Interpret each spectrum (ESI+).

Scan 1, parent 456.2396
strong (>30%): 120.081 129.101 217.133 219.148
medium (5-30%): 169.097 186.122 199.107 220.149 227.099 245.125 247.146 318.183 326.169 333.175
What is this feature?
Low-mass fragments fit 169.097 C8H13N2O2+, 120.081 C8H10N+. Commonly read as 120.081 (phenylalanine immonium), though other structures fit. It comes off at 4.5 min.

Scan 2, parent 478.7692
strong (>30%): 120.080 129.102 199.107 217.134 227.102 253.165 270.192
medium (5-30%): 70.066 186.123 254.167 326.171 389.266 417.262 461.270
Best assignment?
Low-mass fragments fit 129.102 C6H13N2O+, 120.080 C8H10N+. Commonly read as 120.080 (phenylalanine immonium), though other structures fit. It comes off at 4.5 min.

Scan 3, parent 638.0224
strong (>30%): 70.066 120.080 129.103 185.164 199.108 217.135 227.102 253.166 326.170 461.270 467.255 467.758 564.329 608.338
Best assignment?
Low-mass fragments fit 129.103 C6H13N2O+, 120.080 C8H10N+. Commonly read as 120.080 (phenylalanine immonium), though other structures fit. It comes off at 4.5 min.

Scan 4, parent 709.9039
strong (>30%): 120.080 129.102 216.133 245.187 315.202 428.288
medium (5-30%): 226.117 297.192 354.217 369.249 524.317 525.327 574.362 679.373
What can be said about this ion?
Low-mass fragments fit 120.080 C8H10N+. Commonly read as 120.080 (phenylalanine immonium), though other structures fit. It comes off at 4.6 min.

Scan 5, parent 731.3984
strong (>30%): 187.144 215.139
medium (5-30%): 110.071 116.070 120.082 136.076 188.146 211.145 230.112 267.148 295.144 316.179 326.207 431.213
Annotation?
Low-mass fragments fit 136.076 C8H10NO+, 116.070 C5H10NO2+, 110.071 C5H8N3+. It comes off at 4.6 min.

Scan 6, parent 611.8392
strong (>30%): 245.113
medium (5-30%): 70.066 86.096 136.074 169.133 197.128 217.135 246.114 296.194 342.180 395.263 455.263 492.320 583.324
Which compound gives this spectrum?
Low-mass fragments fit 86.096 C5H12N+. It comes off at 4.6 min.

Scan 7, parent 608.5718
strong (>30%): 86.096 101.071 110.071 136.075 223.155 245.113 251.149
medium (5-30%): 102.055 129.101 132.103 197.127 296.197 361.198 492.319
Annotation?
Low-mass fragments fit 110.071 C5H8N3+, 102.055 C4H8NO2+, 101.071 C4H9N2O+, 86.096 C5H12N+. Commonly read as 110.071 (histidine immonium), 86.096 (leucine or isoleucine immonium), though other structures fit. It comes off at 4.7 min.

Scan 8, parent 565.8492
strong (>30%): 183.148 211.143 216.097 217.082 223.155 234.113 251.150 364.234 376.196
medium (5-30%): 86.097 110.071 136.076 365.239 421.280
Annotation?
Low-mass fragments fit 136.076 C8H10NO+, 110.071 C5H8N3+, 86.097 C5H12N+. Commonly read as 136.076 (tyrosine immonium), 110.071 (histidine immonium), 86.097 (leucine or isoleucine immonium), though other structures fit. It comes off at 4.7 min.

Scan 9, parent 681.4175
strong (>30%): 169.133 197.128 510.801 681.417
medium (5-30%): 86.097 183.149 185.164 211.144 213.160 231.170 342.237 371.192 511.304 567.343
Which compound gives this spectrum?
Best ion formula, uncertain: C33H57N6O9+. It comes off at 4.8 min.
Assigned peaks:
  86.097 C5H12N+
  169.133 C9H17N2O+
  183.149 C10H19N2O+
  185.164 C10H21N2O+
  197.128 C10H17N2O2+
  211.144 C11H19N2O2+
  213.160 C11H21N2O2+
  231.170 C11H23N2O3+
  371.192 C16H27N4O6+
  567.343 C31H45N5O5+•
  681.417 precursor

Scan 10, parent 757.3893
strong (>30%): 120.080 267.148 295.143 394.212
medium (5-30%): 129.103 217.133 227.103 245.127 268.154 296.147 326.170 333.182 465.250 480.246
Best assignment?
Low-mass fragments fit 129.103 C6H13N2O+, 120.080 C8H10N+. Commonly read as 120.080 (phenylalanine immonium), though other structures fit. It comes off at 4.8 min.

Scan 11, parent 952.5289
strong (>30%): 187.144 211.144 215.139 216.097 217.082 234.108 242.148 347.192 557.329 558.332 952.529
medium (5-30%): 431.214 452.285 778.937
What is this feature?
Unassigned. It comes off at 4.9 min.

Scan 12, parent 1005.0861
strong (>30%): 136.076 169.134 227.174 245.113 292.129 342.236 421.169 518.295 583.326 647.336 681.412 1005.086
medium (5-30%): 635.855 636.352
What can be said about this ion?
Low-mass fragments fit 169.134 C9H17N2O+. It comes off at 5.0 min.

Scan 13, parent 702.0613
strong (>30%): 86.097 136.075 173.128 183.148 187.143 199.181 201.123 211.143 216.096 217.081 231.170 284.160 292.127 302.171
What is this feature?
Low-mass fragments fit 136.075 C8H10NO+, 86.097 C5H12N+. Commonly read as 136.075 (tyrosine immonium), 86.097 (leucine or isoleucine immonium), though other structures fit. It comes off at 5.0 min.

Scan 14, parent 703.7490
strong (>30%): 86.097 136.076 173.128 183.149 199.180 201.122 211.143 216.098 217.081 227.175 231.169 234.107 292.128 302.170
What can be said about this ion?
Low-mass fragments fit 136.076 C8H10NO+, 86.097 C5H12N+. Commonly read as 136.076 (tyrosine immonium), 86.097 (leucine or isoleucine immonium), though other structures fit. It comes off at 5.1 min.

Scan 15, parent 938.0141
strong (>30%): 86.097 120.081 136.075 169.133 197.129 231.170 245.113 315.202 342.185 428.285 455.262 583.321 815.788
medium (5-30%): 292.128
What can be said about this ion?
Low-mass fragments fit 136.075 C8H10NO+, 120.081 C8H10N+, 86.097 C5H12N+. Commonly read as 136.075 (tyrosine immonium), 120.081 (phenylalanine immonium), 86.097 (leucine or isoleucine immonium), though other structures fit. It comes off at 5.1 min.

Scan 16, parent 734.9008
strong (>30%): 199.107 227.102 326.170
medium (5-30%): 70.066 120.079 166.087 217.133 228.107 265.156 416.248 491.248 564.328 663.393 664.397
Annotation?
Low-mass fragments fit 166.087 C9H12NO2+, 70.066 C4H8N+. Commonly read as 70.066 (proline immonium), though other structures fit. It comes off at 5.1 min.

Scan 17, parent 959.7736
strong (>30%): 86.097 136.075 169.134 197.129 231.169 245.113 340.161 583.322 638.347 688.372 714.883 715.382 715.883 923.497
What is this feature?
Low-mass fragments fit 86.097 C5H12N+. Commonly read as 86.097 (leucine or isoleucine immonium), though other structures fit. It comes off at 5.1 min.

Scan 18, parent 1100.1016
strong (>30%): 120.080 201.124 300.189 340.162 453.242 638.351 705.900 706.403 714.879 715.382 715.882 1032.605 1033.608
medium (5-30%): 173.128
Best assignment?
Low-mass fragments fit 173.128 C8H17N2O2+, 120.080 C8H10N+. Commonly read as 120.080 (phenylalanine immonium), though other structures fit. It comes off at 5.3 min.

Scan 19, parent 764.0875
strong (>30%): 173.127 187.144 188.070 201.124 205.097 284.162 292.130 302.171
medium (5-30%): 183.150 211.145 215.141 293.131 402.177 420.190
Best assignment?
Not annotated. It comes off at 5.3 min.

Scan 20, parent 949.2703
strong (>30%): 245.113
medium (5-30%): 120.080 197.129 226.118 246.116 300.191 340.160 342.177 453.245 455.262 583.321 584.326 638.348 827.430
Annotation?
Low-mass fragments fit 120.080 C8H10N+. Commonly read as 120.080 (phenylalanine immonium), though other structures fit. It comes off at 5.3 min.

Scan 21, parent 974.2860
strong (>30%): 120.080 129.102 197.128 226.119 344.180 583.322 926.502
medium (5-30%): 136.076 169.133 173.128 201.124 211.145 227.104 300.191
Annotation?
Low-mass fragments fit 173.128 C8H17N2O2+, 169.133 C9H17N2O+, 136.076 C8H10NO+, 129.102 C6H13N2O+, 120.080 C8H10N+. Commonly read as 136.076 (tyrosine immonium), 120.080 (phenylalanine immonium), though other structures fit. It comes off at 5.4 min.

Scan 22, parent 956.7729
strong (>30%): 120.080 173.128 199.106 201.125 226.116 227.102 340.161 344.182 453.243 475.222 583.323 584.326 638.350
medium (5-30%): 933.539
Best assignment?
Low-mass fragments fit 173.128 C8H17N2O2+, 120.080 C8H10N+. Commonly read as 120.080 (phenylalanine immonium), though other structures fit. It comes off at 5.4 min.

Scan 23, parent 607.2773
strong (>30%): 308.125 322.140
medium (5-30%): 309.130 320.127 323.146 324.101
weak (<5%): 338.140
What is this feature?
C35H40N2NaO6+; most likely C35H40N2O6 as [M+Na]+. No structure assigned. Class: Benzodioxoles. Another ion of the same compound would help confirm this. It comes off at 6.1 min.
Assigned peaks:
  308.125 C17H19NNaO3+
  320.127 C20H18NO3+
  322.140 C18H21NNaO3+
  324.101 C22H14NO2+

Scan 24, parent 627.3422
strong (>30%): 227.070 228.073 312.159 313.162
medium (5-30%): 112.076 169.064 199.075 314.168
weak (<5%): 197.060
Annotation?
Ion formula C38H47N2O6+; adduct and structure open. A better scan would help confirm this. It comes off at 6.5 min.
Possible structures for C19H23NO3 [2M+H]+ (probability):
  O=C(C=CCCC=Cc1ccc2c(c1)OCO2)N1CCCCC1 (0.30)
  CCC(C=CC(=O)N1CCCCC1)=Cc1ccc2c(c1)OCO2 (0.03)
  other (0.67)
Assigned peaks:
  112.076 C6H10NO+
  169.064 C12H9O+
  197.060 C13H9O2+
  199.075 C13H11O2+
  227.070 C14H11O3+
  228.073 C9H12N2O5+•
  312.159 C19H22NO3+

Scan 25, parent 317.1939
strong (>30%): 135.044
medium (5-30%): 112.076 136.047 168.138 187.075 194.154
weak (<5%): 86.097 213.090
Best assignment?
Low-mass fragments fit 168.138 C10H18NO+, 112.076 C6H10NO+. It comes off at 6.7 min.

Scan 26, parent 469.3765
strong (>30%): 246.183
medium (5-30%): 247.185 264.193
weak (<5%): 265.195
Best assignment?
Best ion formula, uncertain: C28H50N2NaO2+. It comes off at 6.8 min.
Assigned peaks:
  246.183 C14H25NNaO+
  264.193 C14H27NNaO2+

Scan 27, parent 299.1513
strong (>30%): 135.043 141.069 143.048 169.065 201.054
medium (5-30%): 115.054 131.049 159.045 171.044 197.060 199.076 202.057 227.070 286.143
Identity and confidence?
Low-mass fragments fit 141.069 C11H9+, 115.054 C9H7+. It comes off at 7.1 min.

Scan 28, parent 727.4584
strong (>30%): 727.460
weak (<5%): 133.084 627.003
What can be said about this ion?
Ion formula C37H68NaO12+; adduct and structure open. Another ion of the same compound would help confirm this. It comes off at 7.6 min.

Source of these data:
Source given for the study: food metagenome
MS platform: maXis
Study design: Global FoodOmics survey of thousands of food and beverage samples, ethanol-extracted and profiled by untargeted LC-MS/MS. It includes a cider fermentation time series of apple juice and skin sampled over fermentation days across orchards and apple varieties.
Material: food
Extract: ethanol-water
Method: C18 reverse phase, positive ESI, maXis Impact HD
Project: GFOP - Food - Plate1-26;28
